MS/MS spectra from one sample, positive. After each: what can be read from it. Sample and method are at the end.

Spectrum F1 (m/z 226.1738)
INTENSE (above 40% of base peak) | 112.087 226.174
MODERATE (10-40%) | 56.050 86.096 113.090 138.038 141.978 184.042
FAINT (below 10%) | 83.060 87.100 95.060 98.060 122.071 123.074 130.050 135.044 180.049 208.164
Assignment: The ion is C11H21N4O+. What was isolated is the M+1 isotope of that ion. Observed at 3.3 min.

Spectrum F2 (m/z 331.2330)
INTENSE (above 40% of base peak) | 147.113 [C6H15N2O2+] 157.133 [C8H17N2O+] 331.233 [precursor]
MODERATE (10-40%) | 84.081 [C5H10N+] 86.096 [C5H12N+] 129.102 [C6H13N2O+] 130.086 [C6H12NO2+] 185.129 [C9H17N2O2+] 218.150 [C9H20N3O3+]
FAINT (below 10%) | 57.992 103.989 173.093 183.845 200.139 [C9H18N3O2+] 260.197 [C12H26N3O3+ loss of C3H5NO] 270.897
Assignment: [M+H]+ of C15H30N4O4; a weak lead is alanylisoleucyllysine, CCC(C)C(NC(=O)C(C)N)C(=O)NC(CCCCN)C(=O)O or something close to it. Likely class: Polypeptides. (p = 0.51). Observed at 3.3 min.
Structure candidates for C15H30N4O4 [M+H]+, most likely first: alanylisoleucyllysine, CCC(C)C(NC(=O)C(C)N)C(=O)NC(CCCCN)C(=O)O (0.08); alanylleucyllysine, CC(C)CC(NC(=O)C(C)N)C(=O)NC(CCCCN)C(=O)O (0.06); not listed (0.86)

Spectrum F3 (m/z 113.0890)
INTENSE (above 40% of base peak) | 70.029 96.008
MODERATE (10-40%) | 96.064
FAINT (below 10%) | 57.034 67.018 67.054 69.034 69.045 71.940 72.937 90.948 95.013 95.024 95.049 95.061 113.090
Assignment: Losses from the precursor: NH3 to 96.064. Observed at 3.3 min.

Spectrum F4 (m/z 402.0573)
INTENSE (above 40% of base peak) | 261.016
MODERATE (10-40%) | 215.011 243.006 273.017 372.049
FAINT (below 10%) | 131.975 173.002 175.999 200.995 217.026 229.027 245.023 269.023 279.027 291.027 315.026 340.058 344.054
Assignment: Reads as iron adduct ion (FeC13H23O9Na+). (p = 0.70). Observed at 3.3 min.

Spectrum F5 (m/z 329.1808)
INTENSE (above 40% of base peak) | 70.065 [C4H8N+] 169.133 [C9H17N2O+] 197.128 [C10H17N2O2+]
MODERATE (10-40%) | 133.061 [C4H9N2O3+] 232.129 [C9H18N3O4+ loss of C5H7NO] 329.180 [precursor]
FAINT (below 10%) | 72.081 [C4H10N+] 88.987 124.974 144.065 150.091 215.101 [C9H15N2O4+] 311.122 312.154
Assignment: [M+H]+ of C14H24N4O5; a weak lead is Pro-Val-Asn, CC(C)C(NC(=O)C1CCCN1)C(=O)NC(CC(N)=O)C(=O)O or something close to it. (p = 0.57). Observed at 3.3 min.
Structure candidates for C14H24N4O5 [M+H]+, most likely first: Pro-Val-Asn, CC(C)C(NC(=O)C1CCCN1)C(=O)NC(CC(N)=O)C(=O)O (0.57); not listed (0.43)

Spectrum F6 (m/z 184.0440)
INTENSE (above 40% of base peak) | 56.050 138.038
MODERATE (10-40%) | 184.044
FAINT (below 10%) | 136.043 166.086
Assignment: Losses from the precursor: CH2O2 to 138.038. Low-mass fragments fit 56.050 C3H6N+. Observed at 3.3 min.

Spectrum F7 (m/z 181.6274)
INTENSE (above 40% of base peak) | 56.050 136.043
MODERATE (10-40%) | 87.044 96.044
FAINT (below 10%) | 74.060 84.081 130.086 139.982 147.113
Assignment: No annotation. Observed at 3.4 min.

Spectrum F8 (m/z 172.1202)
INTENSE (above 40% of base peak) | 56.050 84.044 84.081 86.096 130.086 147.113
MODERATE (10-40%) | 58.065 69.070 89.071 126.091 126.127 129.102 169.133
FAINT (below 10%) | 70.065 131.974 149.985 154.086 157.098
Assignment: Low-mass fragments fit 157.098 C7H13N2O2+, 130.086 C6H12NO2+, 129.102 C6H13N2O+, 126.127 C8H16N+, 126.091 C7H12NO+, 89.071 C3H9N2O+. Observed at 3.4 min.

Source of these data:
Organism: Homo sapiens
Method: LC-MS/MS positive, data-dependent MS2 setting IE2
Material: vaginal fluid
Title: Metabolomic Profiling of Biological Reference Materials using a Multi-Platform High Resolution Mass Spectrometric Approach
